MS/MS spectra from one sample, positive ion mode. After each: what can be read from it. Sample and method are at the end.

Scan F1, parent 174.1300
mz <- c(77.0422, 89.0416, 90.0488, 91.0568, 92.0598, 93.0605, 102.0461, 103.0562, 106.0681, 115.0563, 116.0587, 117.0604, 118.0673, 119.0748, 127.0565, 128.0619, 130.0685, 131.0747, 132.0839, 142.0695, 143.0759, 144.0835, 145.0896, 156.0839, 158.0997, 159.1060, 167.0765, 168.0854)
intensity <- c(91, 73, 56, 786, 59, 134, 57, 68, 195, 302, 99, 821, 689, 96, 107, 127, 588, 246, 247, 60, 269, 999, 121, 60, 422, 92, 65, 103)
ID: Neutral losses: C4H8 to 118.0673, C3H9N to 115.0563. Elutes at 350 s.

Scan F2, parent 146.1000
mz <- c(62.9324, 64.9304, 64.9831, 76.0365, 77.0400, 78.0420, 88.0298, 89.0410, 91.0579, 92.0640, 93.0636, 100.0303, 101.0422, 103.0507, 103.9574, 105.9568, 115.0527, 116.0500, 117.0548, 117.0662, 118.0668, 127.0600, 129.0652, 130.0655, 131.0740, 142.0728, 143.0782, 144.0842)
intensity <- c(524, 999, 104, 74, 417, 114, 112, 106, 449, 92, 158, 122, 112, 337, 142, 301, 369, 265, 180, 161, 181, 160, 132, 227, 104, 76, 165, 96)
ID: Neutral losses: C2H7N to 101.0422. Elutes at 350 s.

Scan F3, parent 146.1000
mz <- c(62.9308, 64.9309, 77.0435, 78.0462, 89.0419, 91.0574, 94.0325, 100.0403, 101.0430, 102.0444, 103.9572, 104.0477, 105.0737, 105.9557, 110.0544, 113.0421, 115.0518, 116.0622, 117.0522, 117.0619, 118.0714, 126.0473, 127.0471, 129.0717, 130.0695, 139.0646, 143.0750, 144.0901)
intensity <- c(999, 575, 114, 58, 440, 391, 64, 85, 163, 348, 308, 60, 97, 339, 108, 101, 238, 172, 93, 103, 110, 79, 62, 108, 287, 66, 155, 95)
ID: Unknown. Elutes at 351 s.

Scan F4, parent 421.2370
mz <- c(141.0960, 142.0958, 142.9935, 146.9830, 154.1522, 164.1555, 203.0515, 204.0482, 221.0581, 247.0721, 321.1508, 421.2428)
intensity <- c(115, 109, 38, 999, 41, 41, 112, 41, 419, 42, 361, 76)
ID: Composition C18H39NaO7P+; not identified further. A better scan would help confirm this. Elutes at 351 s.

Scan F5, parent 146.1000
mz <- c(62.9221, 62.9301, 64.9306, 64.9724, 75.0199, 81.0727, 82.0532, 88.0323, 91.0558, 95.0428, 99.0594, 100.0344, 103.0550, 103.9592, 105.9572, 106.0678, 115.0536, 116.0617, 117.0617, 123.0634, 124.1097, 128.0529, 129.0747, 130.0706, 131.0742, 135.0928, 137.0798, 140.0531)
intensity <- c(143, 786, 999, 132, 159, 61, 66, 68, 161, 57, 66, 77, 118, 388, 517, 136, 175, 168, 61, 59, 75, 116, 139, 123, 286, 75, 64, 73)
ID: No annotation. Elutes at 352 s.

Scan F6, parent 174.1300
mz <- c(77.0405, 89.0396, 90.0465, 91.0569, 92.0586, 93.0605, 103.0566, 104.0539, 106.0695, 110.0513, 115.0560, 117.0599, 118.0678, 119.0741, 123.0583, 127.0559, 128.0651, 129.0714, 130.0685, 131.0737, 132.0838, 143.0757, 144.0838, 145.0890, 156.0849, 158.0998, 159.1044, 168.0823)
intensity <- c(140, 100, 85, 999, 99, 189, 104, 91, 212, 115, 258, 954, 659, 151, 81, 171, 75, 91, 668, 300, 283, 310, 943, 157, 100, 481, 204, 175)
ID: Neutral losses: C3H6 to 132.0838, C4H8 to 118.0678, C3H9N to 115.0560. Low-mass fragments fit 129.0714 C10H9+, 89.0396 C7H5+. Elutes at 352 s.

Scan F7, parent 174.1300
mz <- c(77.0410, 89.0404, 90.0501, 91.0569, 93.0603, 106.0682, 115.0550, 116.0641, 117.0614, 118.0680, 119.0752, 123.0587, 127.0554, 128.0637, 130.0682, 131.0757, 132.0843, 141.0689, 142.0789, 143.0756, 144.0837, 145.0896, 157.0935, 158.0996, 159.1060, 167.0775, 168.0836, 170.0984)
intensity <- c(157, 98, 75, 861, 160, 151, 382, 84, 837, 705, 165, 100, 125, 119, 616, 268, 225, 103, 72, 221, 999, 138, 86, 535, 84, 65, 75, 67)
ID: Neutral losses: C4H8 to 118.0680, C3H9N to 115.0550. Low-mass fragments fit 115.0550 C9H7+. Elutes at 353 s.

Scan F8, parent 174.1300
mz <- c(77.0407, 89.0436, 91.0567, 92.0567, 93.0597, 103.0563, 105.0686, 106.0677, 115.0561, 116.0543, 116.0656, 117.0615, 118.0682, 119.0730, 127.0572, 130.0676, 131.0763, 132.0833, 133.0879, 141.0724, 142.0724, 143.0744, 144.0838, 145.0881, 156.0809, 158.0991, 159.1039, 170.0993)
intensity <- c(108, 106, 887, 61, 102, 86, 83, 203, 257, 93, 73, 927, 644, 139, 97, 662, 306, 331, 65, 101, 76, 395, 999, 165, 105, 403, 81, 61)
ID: Neutral losses: C3H6 to 132.0833, C3H9N to 115.0561, C5H8 to 106.0677. Elutes at 353 s.

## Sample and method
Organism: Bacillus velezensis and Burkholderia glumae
Instrument: Xevo G2 Q-Tof
Preparation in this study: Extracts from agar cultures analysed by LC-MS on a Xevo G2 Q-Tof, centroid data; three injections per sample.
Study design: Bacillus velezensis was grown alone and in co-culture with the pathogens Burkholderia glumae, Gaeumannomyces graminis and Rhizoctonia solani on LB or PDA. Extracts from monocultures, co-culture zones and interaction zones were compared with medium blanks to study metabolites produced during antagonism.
This injection: setting: co-culture zone, pathogen side; treatment: co-culture with B. glumae
Dataset: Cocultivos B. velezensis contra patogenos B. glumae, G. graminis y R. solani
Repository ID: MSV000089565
